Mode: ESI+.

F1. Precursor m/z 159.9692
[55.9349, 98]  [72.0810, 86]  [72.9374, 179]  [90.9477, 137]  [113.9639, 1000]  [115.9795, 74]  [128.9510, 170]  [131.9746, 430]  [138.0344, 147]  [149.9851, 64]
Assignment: Likely inorganic or metal-containing ion. Confidence 0.80. Observed at 191 s.

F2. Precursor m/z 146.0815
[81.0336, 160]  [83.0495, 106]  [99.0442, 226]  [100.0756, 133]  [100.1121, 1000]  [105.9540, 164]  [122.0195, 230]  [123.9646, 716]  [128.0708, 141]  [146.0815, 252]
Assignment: Tentative composition C6H12NO3+. Much of the strong signal is not assigned to this ion. Observed at 189 s.

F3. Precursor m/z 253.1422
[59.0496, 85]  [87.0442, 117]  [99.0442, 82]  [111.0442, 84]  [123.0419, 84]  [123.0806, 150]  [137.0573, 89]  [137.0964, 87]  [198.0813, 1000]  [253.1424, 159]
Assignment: Tentative composition C14H21O4+. A better scan would help confirm this. Much of the strong signal is not assigned to this ion. Observed at 236 s.

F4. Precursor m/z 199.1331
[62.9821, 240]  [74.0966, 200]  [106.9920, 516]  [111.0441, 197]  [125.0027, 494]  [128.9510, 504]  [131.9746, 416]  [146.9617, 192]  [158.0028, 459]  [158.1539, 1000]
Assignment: The ion is C11H19O3+. A better scan would help confirm this. Much of the strong signal is not assigned to this ion. Observed at 247 s.

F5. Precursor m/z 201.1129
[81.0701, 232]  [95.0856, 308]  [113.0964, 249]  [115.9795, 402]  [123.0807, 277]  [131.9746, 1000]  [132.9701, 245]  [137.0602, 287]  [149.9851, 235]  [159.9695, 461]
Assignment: Low-mass fragments fit 123.0807 C8H11O+, 113.0964 C7H13O+, 95.0856 C7H11+, 81.0701 C6H9+. Observed at 197 s.

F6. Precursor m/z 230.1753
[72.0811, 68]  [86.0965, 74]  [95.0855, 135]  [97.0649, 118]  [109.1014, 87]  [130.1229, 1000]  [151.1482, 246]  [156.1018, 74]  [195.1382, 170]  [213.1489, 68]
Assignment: [M+H]+ of C12H23NO3; a weak lead is Icaridin, CCC(C)OC(=O)N1CCCCC1CCO or something close to it. Confidence 0.61. Observed at 239 s.
Ranked candidates for C12H23NO3 [M+H]+: Icaridin, CCC(C)OC(=O)N1CCCCC1CCO (0.28); not listed (0.72)
Fragment ions: m/z 213.1489 C12H21O3+ (loss of NH3); m/z 195.1382 C12H19O2+ (loss of H2O + NH3); m/z 156.1018 C8H14NO2+ (loss of C4H10O); m/z 151.1482 C11H19+ (loss of CH5NO3); m/z 130.1229 C7H16NO+ (loss of C5H8O2); m/z 109.1014 C8H13+ (loss of C4H11NO3); m/z 97.0649 C6H9O+ (loss of C6H15NO2); m/z 95.0855 C7H11+ (loss of C5H13NO3); m/z 86.0965 C5H12N+ (loss of C7H12O3); m/z 72.0811 C4H10N+ (loss of C8H14O3)

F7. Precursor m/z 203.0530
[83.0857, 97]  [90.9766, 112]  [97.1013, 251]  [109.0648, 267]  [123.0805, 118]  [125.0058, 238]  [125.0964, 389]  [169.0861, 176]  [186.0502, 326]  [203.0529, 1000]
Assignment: Mass differences fit C6H6 to 125.0058. Observed at 225 s.

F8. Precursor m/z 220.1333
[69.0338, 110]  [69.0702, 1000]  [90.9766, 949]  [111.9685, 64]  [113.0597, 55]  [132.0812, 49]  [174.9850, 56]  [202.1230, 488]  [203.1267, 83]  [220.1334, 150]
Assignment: The ion is C13H18NO2+. A better scan would help confirm this. Confidence 0.93. Observed at 210 s.
Fragment ions: m/z 220.1334 precursor; m/z 202.1230 C13H16NO+ (loss of H2O); m/z 132.0812 C9H10N+ (loss of C4H8O2); m/z 113.0597 C6H9O2+ (loss of C7H9N); m/z 69.0702 C5H9+ (loss of C8H9NO2); m/z 69.0338 C4H5O+ (loss of C9H13NO)

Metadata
Sample: blank injection
Accession: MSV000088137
